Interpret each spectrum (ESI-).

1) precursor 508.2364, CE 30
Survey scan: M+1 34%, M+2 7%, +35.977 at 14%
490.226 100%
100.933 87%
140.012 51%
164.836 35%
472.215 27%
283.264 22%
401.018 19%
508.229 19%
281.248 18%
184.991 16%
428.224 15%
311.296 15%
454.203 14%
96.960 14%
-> Mass differences fit H2O to 490.226, 2 H2O to 472.215. Retention time: 5.7 min.

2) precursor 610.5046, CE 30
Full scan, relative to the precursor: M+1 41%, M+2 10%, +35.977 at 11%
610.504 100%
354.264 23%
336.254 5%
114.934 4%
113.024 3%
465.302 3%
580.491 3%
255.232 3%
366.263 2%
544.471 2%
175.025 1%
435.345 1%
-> Tentative formulas, best first: C36H68NO6- (score 0.92, explains 58%). Under C36H68NO6-: main product ions: 544.471 C35H62NO3-, 366.263 C21H36NO4-, 354.264 C20H36NO4-, 336.254 C20H34NO3-, 255.232 C16H31O2-, 175.025 C6H7O6-, 113.024 C5H5O3-. Retention time: 5.7 min.

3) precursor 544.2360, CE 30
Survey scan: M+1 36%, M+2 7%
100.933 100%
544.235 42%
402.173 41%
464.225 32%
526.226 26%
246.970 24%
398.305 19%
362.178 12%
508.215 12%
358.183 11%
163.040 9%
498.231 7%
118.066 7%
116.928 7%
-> Mass differences fit H2O to 526.226, 2 H2O to 508.215. Small ions: 118.066 C8H8N-. Retention time: 5.8 min.

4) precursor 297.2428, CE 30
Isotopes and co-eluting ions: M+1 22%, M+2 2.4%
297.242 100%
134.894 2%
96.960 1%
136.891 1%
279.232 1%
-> Composition C18H33O3-; not identified further. Retention time: 5.8 min.

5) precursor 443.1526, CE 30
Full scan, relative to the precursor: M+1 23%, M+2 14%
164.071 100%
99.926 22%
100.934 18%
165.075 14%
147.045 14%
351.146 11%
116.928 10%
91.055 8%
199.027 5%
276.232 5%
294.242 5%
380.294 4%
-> Tentative formulas, best first: C22H21F2N4O4- (score 0.15, explains 59%). Small ions: 91.055 C7H7-. Retention time: 5.7 min.

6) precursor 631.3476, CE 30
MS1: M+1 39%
456.318 100%
455.315 96% <C29H43O4->
113.024 46% <C5H5O3->
175.024 20% <C6H7O6->
85.029 11% <C4H5O2->
114.028 5%
-> Composition C35H51O10-; not identified further. Retention time: 5.7 min.

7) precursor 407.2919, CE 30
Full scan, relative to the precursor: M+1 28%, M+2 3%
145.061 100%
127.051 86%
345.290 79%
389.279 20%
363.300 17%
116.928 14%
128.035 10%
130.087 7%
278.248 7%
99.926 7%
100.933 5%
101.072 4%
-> Small ions: 145.061 C5H9N2O3-, 130.087 C6H12NO2-, 128.035 C5H6NO3-, 127.051 C5H7N2O2-. Retention time: 5.8 min.

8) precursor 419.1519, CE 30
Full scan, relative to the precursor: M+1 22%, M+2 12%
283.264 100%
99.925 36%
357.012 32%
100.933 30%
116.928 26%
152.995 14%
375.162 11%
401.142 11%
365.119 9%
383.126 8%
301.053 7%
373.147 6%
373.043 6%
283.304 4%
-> Mass differences fit H2O to 401.142, CO2 to 375.162. Retention time: 5.8 min.

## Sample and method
Organism or sample type: Mus musculus
MS platform: Thermo Orbitrap Exploris 120
Preparation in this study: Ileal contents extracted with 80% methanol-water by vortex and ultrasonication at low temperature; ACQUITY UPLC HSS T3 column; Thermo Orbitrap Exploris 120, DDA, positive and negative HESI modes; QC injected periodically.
Treatment: sodium fluoride (gavage)
Strain: C57BL/6J
Time: 8 weeks
Material: ileal contents
Extract: 80% methanol-water
Dose: 24 mg/kg
Dataset: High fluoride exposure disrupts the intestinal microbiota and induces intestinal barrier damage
